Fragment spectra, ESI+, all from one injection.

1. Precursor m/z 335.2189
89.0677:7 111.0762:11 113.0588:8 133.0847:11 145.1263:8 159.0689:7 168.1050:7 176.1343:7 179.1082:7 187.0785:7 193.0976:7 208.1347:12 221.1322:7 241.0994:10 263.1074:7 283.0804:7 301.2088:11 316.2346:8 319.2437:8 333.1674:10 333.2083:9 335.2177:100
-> Tentative composition C18H32NaO4+. A better scan would help confirm this. Eluted at 5.0 min.

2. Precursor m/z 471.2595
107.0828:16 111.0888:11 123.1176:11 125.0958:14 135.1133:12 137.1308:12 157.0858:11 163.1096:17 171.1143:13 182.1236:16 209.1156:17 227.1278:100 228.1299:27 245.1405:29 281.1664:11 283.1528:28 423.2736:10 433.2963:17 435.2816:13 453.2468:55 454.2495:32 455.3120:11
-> Tentative composition C24H39O9+. Eluted at 5.0 min.

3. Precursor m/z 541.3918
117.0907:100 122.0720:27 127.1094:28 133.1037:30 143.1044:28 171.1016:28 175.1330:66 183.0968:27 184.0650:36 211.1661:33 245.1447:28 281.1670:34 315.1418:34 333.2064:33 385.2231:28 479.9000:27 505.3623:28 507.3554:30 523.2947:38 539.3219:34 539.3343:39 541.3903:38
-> Tentative composition C27H57O10+. A better scan would help confirm this. Much of the strong signal is not assigned to this ion. Eluted at 5.0 min.

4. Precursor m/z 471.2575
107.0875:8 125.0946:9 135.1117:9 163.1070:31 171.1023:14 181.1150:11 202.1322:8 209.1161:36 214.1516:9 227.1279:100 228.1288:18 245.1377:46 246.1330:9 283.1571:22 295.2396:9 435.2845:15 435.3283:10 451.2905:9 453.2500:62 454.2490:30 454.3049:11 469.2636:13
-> By mass alone: 171.1023 C9H15O3+, 163.1070 C6H15N2O3+. Eluted at 5.0 min.

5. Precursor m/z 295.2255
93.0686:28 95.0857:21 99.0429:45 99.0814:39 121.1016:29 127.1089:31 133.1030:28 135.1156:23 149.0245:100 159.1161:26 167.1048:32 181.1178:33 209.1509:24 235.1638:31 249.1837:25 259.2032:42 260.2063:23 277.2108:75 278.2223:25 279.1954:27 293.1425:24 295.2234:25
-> Composition C18H31O3+; not identified further. A better scan would help confirm this. Eluted at 5.0 min.

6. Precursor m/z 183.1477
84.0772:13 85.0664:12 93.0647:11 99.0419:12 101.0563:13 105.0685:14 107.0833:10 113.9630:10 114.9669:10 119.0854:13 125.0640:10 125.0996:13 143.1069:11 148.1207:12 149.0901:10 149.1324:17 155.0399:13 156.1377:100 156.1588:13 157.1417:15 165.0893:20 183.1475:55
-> Mass differences fit HCN to 156.1377. Eluted at 5.1 min.

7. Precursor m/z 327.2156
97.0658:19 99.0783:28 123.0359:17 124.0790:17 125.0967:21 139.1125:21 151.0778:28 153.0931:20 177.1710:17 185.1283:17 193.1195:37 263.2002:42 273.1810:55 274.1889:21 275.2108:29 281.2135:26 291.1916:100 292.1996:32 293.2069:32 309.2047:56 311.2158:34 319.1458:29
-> Tentative composition C18H31O5+. A better scan would help confirm this. Much of the strong signal is not assigned to this ion. Eluted at 5.1 min.

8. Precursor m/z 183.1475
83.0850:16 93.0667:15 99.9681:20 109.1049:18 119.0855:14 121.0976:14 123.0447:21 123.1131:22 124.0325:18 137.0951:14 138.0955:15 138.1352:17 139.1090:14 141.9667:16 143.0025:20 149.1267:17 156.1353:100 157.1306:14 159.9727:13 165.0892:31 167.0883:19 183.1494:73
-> Mass differences fit HCN to 156.1353. By mass alone: 83.0850 C6H11+. Eluted at 5.1 min.

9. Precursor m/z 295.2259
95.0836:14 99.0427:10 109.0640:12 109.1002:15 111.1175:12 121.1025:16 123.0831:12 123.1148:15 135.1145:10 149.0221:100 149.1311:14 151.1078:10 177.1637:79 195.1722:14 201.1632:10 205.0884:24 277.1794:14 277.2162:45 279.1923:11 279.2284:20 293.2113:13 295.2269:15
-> Tentative composition C18H31O3+. Eluted at 5.1 min.

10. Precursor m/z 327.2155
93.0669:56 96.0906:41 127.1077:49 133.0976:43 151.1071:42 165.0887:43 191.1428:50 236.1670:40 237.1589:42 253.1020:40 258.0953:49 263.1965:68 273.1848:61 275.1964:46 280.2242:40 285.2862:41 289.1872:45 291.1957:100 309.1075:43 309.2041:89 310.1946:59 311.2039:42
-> Composition C18H31O5+; not identified further. A better scan would help confirm this. Much of the strong signal is not assigned to this ion. Eluted at 5.1 min.

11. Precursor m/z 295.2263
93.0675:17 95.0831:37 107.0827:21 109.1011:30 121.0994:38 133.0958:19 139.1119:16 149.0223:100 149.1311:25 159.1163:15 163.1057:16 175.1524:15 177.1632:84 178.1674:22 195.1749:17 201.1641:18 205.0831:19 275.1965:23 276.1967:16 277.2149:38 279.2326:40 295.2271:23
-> Composition C18H31O3+; not identified further. Eluted at 5.1 min.

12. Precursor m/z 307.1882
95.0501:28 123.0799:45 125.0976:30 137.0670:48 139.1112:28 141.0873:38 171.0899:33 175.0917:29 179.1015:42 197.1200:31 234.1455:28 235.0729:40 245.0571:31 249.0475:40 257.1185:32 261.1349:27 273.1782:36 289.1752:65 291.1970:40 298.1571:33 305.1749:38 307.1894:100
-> Tentative composition C16H28NaO4+. Another ion of the same compound would help confirm this. Much of the strong signal is not assigned to this ion. Eluted at 5.2 min.

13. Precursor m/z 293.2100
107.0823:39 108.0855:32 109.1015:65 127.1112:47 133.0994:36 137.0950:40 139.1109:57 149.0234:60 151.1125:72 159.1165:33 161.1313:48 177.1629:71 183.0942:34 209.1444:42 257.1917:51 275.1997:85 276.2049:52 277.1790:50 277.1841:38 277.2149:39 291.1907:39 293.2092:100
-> Composition C18H29O3+; not identified further. A better scan would help confirm this. Eluted at 5.2 min.

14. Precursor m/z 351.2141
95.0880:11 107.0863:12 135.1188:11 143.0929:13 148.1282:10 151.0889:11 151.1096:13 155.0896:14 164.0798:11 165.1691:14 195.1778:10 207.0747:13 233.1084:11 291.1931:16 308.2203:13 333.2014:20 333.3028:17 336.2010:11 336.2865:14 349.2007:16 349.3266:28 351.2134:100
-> Tentative composition C18H32NaO5+. Another ion of the same compound would help confirm this. Eluted at 5.2 min.

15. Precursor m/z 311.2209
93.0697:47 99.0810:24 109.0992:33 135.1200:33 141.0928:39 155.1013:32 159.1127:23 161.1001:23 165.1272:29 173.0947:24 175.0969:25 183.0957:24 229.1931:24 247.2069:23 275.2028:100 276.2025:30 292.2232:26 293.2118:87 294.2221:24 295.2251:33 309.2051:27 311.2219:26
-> Tentative composition C18H31O4+. Eluted at 5.2 min.

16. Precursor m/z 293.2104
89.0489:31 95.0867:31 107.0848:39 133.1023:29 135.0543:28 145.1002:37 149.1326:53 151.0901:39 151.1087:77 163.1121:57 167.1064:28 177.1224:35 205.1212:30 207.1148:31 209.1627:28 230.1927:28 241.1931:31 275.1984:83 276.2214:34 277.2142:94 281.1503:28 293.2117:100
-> Composition C18H29O3+; not identified further. A better scan would help confirm this. Eluted at 5.2 min.

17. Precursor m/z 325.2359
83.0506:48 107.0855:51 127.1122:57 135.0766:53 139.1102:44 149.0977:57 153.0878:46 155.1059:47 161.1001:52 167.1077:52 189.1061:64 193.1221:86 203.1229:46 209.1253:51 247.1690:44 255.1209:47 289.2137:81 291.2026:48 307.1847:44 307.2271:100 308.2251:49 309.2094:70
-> Tentative composition C19H33O4+. A better scan would help confirm this. Much of the strong signal is not assigned to this ion. Eluted at 5.2 min.

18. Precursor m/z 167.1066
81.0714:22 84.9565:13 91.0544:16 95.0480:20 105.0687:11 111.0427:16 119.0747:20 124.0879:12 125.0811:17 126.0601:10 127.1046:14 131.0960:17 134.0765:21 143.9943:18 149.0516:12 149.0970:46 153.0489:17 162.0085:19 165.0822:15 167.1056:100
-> C10H15O2+; most likely C10H14O2 as [M+H]+. No structure assigned. Eluted at 5.2 min.

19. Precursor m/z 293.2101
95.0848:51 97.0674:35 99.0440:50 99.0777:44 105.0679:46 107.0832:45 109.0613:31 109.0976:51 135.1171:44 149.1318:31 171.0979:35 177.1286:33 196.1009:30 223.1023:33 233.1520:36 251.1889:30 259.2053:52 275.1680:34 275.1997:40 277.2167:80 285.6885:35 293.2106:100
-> Composition C18H29O3+; not identified further. A better scan would help confirm this. Eluted at 5.3 min.

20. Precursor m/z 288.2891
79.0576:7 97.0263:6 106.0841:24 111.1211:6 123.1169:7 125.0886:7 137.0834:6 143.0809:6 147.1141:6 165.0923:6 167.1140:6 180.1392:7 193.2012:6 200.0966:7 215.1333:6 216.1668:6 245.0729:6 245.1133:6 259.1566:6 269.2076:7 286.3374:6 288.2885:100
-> Tentative composition C17H38NO2+. A better scan would help confirm this. Eluted at 5.3 min.

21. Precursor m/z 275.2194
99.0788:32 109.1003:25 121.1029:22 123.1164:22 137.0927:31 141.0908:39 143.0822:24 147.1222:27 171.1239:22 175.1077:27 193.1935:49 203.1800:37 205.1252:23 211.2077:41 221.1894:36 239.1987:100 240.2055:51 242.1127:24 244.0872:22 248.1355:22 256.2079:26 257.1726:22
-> Mass differences fit 2 H2O to 239.1987. Eluted at 5.3 min.

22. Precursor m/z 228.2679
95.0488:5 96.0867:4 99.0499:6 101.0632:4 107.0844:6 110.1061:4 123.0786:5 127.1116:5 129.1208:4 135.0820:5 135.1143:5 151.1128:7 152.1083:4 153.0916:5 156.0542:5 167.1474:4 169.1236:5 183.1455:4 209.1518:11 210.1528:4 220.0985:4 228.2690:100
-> Tentative composition C15H34N+. A better scan would help confirm this. Eluted at 5.3 min.

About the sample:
Listed for the study as a whole: Homo sapiens, environmental samples
Instrument: maXis
Preparation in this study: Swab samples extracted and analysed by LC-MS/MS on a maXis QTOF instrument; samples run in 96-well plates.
Material: house floor surface
Data set: Amazon skin and environmental samples
